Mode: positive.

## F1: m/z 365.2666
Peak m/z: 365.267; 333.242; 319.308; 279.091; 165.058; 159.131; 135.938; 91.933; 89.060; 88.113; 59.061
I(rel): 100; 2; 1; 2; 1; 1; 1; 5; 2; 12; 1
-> Precursor loses CH4O to 333.242. By mass alone: 89.060 C4H9O2+, 88.113 C5H14N+, 59.061 C2H7N2+. Elutes at 210 s.

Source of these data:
Organism: Homo sapiens
Instrument: Q-Exactive
Preparation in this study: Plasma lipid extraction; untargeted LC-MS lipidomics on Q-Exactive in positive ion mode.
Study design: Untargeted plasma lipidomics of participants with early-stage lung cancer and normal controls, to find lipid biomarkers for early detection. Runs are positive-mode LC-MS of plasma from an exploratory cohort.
Clinical group: early-stage lung cancer
Method: positive mode LC-MS, Q-Exactive
Material: plasma
Study: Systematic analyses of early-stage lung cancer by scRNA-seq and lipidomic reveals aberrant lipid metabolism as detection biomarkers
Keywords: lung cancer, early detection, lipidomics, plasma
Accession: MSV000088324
